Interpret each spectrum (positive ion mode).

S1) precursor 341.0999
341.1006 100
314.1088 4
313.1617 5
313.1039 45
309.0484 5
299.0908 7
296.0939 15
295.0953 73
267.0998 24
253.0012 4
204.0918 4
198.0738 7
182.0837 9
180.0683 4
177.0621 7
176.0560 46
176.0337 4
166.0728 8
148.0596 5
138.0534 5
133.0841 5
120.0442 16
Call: Ion C15H13N6O4+, likely [M+H]+ of C15H12N6O4; structure open. This scan alone may not settle the call. Observed at 130 s.
Chance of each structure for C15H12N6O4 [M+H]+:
Nc1nc2ncc(CN(C=O)c3ccc(C(=O)O)cc3)nc2c(=O)[nH]1 (0.24)
Nc1nc2ncc(CNc3ccc(C(=O)C(=O)O)cc3)nc2c(=O)[nH]1 (0.09)
Nc1nc2ncc(CNc3ccc(C(=O)O)c(C=O)c3)nc2c(=O)[nH]1 (0.03)
something else (0.64)

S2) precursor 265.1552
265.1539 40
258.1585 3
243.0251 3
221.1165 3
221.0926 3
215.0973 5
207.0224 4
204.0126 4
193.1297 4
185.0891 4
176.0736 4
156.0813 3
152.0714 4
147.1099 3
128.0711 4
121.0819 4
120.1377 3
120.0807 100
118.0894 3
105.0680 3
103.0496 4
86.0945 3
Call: Ion C14H21N2O3+, likely [M+H]+ of C14H20N2O3; structure open. Class: Carboxylic acids and derivatives. Observed at 129 s.
Chance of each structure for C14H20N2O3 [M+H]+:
Phenylalanylvaline, CC(C)C(NC(=O)C(N)Cc1ccccc1)C(=O)O (0.10)
something else (0.90)

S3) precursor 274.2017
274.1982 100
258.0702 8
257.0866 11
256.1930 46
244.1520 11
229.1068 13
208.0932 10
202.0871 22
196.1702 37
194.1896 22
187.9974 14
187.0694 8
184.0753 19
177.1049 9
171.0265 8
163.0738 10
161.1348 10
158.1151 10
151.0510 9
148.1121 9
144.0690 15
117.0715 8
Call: Unassigned. Observed at 121 s.

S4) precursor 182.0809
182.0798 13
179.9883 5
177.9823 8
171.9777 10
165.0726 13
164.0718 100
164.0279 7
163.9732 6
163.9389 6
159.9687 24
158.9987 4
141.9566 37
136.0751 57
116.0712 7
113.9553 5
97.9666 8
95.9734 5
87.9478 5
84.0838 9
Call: Ion formula C9H12NO3+; adduct and structure open. This scan alone may not settle the call. Observed at 117 s.

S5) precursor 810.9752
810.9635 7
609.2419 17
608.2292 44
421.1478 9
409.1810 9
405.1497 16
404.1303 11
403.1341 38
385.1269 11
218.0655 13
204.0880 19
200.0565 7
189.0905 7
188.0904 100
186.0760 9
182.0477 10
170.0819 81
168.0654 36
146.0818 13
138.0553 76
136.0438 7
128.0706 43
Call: Small ions: 146.0818 C6H12NO3+, 138.0553 C7H8NO2+. Observed at 126 s.

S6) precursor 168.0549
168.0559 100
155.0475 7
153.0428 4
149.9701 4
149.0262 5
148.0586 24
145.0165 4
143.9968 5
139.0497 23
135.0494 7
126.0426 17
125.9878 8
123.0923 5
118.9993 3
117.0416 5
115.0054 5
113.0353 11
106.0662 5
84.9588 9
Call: Not annotated. Observed at 130 s.

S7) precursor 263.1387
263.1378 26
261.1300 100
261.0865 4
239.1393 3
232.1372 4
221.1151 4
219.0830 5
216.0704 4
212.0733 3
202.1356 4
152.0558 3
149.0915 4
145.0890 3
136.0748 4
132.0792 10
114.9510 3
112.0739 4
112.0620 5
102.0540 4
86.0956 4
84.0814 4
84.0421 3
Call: Tentative composition C14H19N2O3+. This ion alone may not settle the call. Observed at 110 s.

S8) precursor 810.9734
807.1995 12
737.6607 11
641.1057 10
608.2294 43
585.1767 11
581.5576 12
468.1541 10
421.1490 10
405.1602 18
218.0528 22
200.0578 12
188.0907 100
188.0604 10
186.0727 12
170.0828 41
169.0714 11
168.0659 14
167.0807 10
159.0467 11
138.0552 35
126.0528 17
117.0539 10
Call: Small ions: 168.0659 C8H10NO3+, 138.0552 C7H8NO2+, 117.0539 C5H9O3+. Observed at 123 s.

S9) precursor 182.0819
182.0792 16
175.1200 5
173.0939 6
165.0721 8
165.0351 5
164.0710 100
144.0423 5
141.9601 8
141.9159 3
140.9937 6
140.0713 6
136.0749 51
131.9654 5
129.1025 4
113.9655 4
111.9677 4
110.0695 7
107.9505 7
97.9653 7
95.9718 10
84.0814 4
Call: Ion C9H12NO3+, likely [M+H]+ of C9H11NO3; structure open. This scan alone may not settle the call. Observed at 118 s.

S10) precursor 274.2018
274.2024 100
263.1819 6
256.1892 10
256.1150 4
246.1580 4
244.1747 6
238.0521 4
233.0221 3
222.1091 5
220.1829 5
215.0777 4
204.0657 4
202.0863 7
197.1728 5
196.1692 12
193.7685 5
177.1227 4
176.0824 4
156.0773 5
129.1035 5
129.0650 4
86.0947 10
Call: Ion C14H28NO4+, likely [M+H]+ of C14H27NO4; structure open. Observed at 123 s.

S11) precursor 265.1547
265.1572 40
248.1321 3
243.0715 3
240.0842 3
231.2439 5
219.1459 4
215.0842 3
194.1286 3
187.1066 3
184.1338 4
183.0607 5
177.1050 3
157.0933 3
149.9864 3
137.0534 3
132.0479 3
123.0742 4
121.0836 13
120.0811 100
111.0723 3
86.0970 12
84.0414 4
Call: Ion C14H21N2O3+, likely [M+H]+ of C14H20N2O3; structure open. This scan alone may not settle the call. Observed at 128 s.

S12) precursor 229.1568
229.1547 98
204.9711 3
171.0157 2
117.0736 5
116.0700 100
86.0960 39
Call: Fragments: 116.0700 C5H10NO2+, 86.0960 C5H12N+. Ion C11H21N2O3+, likely [M+H]+ of C11H20N2O3; structure open. Class: Carboxylic acids and derivatives. Observed at 116 s.
Chance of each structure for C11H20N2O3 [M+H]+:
H-Ile-Pro-OH, CCC(C)C(N)C(=O)N1CCCC1C(=O)O (0.12)
Leucylproline, CC(C)CC(N)C(=O)N1CCCC1C(=O)O (0.06)
something else (0.82)

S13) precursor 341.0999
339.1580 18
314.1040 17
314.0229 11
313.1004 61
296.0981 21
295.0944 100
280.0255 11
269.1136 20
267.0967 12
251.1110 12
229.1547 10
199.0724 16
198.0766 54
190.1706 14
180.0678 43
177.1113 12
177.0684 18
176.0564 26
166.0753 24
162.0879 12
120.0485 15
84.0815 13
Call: Neutral losses: CH2O2 to 295.0944. Small ions: 84.0815 C5H10N+. Observed at 129 s.

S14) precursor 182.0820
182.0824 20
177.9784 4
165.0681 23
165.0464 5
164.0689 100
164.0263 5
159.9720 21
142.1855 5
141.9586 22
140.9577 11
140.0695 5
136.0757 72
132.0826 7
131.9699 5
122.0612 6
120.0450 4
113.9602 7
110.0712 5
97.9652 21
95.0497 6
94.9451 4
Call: Ion formula C9H12NO3+; adduct and structure open. This scan alone may not settle the call. Observed at 119 s.

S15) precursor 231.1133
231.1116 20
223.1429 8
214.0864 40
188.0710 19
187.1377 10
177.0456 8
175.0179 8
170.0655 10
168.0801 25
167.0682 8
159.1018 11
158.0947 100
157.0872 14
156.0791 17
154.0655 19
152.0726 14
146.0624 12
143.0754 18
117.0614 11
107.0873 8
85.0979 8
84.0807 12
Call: Main product ions: 214.0864 C13H12NO2+, 188.0710 C11H10NO2+, 168.0801 C12H10N+, 154.0655 C11H8N+, 84.0807 C5H10N+. Ion C13H15N2O2+, likely [M+H]+ of C13H14N2O2; structure open. Some main peaks are unassigned, so the spectrum may be mixed. Observed at 130 s.

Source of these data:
Organism or sample type: Homo sapiens
Instrument: maXis
Study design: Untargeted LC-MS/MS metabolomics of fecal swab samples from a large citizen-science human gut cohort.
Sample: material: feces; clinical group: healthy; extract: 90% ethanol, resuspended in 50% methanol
Data set: AmericanGut3K dataset
